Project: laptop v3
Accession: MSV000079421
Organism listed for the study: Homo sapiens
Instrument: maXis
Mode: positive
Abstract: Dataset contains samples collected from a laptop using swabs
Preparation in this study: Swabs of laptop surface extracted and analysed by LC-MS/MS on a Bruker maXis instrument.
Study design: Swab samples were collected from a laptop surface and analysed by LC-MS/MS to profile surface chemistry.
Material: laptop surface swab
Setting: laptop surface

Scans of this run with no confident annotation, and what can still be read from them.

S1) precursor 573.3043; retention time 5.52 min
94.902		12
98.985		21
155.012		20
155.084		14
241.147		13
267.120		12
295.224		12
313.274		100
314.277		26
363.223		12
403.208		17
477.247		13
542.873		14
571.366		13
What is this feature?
Tentatively the lipid LPI 16:0 (C25H49O12P, [M+H]+).

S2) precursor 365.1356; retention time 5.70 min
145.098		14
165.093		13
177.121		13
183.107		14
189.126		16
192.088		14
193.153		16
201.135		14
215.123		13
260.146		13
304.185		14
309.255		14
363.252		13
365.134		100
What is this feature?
Best ion formula, uncertain: C20H22NaO5+. Another ion of the same compound would help confirm this. Some main peaks are unassigned, so the spectrum may be mixed.

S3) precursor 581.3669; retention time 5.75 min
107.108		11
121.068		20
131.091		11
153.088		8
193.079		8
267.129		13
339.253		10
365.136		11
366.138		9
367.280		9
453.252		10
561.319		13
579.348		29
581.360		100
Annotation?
Unknown.

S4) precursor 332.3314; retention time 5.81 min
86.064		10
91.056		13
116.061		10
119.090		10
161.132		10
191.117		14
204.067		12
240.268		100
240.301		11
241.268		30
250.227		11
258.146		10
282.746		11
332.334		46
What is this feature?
Tentatively Benzyl-dimethyl-tetradecylammonium, CCCCCCCCCCCCCC[N+](C)(C)Cc1ccccc1 or a related isomer (C23H42N, [M]+).

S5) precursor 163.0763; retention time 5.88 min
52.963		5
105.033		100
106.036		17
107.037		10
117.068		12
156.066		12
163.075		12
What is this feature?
Best ion formula, uncertain: C10H11O2+. A better scan would help confirm this. Confidence 0.65.
Peak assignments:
105.033: C7H5O+ (C3H6O lost)
163.075: C10H11O2+ (precursor)
Structure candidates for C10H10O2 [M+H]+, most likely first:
Benzoylacetone, CC(=O)CC(=O)c1ccccc1 (0.26)
Allyl benzoate, C=CCOC(=O)c1ccccc1 (0.11)
other (0.63)

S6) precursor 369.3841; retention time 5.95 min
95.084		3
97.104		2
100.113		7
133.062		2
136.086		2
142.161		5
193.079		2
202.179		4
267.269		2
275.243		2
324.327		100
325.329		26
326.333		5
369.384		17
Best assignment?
C23H49N2O+; most likely C23H48N2O as [M+H]+. No structure assigned. A better scan would help confirm this. Confidence 0.80.
Peak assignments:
100.113: C6H14N+
324.327: C21H42NO+ (C2H7N lost)
369.384: C23H49N2O+ (precursor)
Structure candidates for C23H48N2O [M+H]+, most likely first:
Stearamidopropyl dimethylamine, CCCCCCCCCCCCCCCCCC(=O)NCCCN(C)C (0.34)
N-[3-(dimethylamino)propyl]-16-methylheptadecanamide, CC(C)CCCCCCCCCCCCCCC(=O)NCCCN(C)C (0.07)
other (0.59)

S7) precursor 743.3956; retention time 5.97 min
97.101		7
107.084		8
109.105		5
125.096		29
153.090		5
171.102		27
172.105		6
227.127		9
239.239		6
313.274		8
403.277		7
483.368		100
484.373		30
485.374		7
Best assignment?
Tentatively the lipid PI 25:1;O2 (C34H63O15P, [M+H]+). Confidence 0.64.
Peak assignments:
97.101: C7H13+
125.096: C8H13O+
153.090: C9H13O2+
171.102: C9H15O3+
227.127: C12H19O4+
313.274: C19H37O3+
483.368: C28H51O6+

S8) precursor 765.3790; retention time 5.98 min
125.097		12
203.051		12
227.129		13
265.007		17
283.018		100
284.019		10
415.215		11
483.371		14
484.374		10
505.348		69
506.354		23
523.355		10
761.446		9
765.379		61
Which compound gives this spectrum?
Probably PI 25:1;O2, C34H63O15P, as [M+Na]+. A better scan would help confirm this. Confidence 0.77.
Peak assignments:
227.129: C12H19O4+
265.007: C6H11NaO8P+
283.018: C6H13NaO9P+
505.348: C28H50NaO6+
765.379: C34H63NaO15P+ (precursor)

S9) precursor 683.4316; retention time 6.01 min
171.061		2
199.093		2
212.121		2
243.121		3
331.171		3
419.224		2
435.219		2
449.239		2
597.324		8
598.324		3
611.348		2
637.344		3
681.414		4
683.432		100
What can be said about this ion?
Best ion formula, uncertain: C37H63O11+. A better scan would help confirm this.

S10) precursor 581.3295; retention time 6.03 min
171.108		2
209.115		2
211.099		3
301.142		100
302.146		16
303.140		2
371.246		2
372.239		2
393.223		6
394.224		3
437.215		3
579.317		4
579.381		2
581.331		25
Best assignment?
Best ion formula, uncertain: C29H50NaO10+.
Peak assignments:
393.223: C20H34NaO6+
581.331: C29H50NaO10+ (precursor)

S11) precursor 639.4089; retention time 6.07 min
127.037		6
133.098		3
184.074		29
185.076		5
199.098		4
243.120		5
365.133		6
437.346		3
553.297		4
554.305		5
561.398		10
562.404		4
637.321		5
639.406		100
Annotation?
Unknown.

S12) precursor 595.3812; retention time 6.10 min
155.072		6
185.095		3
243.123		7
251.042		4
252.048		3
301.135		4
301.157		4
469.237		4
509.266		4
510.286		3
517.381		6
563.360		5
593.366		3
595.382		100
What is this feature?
Ion formula C31H56NaO9+; adduct and structure open. A better scan would help confirm this.

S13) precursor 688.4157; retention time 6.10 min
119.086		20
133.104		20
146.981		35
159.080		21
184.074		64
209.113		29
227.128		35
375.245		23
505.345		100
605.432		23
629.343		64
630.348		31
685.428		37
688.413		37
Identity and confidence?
Tentatively the lipid PC 25:1;O2 (C33H64NO10P, [M+Na]+). Confidence 0.53.
Peak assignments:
119.086: C9H11+
146.981: C2H5NaO4P+
159.080: C11H11O+
227.128: C12H19O4+
629.343: C30H55NaO10P+ (C3H9N lost)
688.413: C33H64NNaO10P+ (precursor)

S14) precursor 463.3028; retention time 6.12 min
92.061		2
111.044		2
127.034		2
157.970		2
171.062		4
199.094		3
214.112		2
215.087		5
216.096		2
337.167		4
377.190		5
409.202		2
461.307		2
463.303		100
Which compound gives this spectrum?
Best ion formula, uncertain: C25H44NaO6+.

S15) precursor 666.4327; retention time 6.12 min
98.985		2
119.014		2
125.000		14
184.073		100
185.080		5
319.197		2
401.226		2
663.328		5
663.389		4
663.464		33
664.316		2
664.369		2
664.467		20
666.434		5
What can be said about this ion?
Probably PC 25:1;O2, C33H64NO10P, as [M+H]+. Confidence 0.78.
Peak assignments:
125.000: C2H6O4P+
184.073: C5H15NO4P+
666.434: C33H65NO10P+ (precursor)

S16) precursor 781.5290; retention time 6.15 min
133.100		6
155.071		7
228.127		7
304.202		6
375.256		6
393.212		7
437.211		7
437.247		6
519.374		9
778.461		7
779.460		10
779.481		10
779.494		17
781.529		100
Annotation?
Small ions: 155.071 C8H11O3+, 133.100 C10H13+.

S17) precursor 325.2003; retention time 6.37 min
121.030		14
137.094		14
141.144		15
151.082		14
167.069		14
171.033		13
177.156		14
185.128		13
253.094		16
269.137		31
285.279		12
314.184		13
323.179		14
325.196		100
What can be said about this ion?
Mass differences fit C4H8 to 269.137.

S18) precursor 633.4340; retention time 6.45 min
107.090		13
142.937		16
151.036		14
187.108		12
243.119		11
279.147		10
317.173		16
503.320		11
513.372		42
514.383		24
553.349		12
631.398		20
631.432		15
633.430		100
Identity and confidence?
No confident match or formula.

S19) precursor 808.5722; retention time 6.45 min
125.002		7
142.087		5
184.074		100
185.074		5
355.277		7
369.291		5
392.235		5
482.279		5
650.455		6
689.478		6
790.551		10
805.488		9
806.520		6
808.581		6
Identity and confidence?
C42H83NO11P+; most likely C42H82NO11P as [M+H]+. No structure assigned. Confidence 0.83.
Peak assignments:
142.087: C7H12NO2+
184.074: C5H15NO4P+
Structure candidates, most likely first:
CCCCCCCCCCCCCCCC(=O)OCC(COP(=O)([O-])OCC[N+](C)(C)C)OC(=O)CCCCCCCC1OOC(CCCCCCCC)O1 as [M+H]+ (0.43)
CCCCCCCCCCCCCCCC(=O)OCC(COP(=O)(O)OCC[N+](C)(C)C)OC(=O)CCCCCCCC1OOOC1CCCCCCCC as [M]+ (0.06)
other (0.51)

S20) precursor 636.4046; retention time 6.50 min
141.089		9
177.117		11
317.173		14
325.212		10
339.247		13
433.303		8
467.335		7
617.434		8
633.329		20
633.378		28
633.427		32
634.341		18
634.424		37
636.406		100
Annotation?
No annotation.

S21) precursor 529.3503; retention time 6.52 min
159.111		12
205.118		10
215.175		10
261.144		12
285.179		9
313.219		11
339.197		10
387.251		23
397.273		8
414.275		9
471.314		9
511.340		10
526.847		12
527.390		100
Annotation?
Best ion formula, uncertain: C32H49O6+. A better scan would help confirm this. Some main peaks are unassigned, so the spectrum may be mixed.

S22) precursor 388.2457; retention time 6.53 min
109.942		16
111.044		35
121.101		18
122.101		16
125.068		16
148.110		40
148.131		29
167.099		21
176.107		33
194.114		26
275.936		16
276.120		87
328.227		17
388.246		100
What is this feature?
Small ions: 121.101 C9H13+, 111.044 C6H7O2+.

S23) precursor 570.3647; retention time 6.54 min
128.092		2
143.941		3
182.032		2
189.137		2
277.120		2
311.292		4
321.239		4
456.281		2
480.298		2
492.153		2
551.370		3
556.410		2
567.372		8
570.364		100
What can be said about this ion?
No confident match or formula.

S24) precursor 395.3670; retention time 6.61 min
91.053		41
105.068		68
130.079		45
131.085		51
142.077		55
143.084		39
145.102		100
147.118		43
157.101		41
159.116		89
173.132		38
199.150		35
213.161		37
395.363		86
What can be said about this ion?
Small ions: 173.132 C13H17+, 157.101 C12H13+, 145.102 C11H13+, 131.085 C10H11+, 91.053 C7H7+. Commonly read as 91.053 (benzyl or tropylium), though other structures fit.

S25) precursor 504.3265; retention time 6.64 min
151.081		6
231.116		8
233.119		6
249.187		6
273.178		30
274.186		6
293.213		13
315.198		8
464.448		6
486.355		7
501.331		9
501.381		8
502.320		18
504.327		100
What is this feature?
No confident match or formula.

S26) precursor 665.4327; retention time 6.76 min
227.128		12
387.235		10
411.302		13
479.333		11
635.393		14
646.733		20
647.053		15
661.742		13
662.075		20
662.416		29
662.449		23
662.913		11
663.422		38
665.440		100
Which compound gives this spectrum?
No confident match or formula.

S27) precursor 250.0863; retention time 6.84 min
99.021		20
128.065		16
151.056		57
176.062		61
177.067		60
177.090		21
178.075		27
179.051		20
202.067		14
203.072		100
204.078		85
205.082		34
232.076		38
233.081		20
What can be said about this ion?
Ion formula C16H12NO2+; adduct and structure open. A better scan would help confirm this. Some main peaks are unassigned, so the spectrum may be mixed.

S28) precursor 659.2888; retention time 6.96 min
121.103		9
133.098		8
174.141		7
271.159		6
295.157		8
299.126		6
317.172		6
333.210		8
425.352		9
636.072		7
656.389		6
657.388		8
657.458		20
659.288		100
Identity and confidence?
Best ion formula, uncertain: C33H50NaO8P2+. Another ion of the same compound would help confirm this.

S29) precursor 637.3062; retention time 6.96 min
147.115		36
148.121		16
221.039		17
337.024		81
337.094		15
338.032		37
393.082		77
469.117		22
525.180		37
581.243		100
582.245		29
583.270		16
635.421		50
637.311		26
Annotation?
Best ion formula, uncertain: C33H51O8P2+. A better scan would help confirm this.
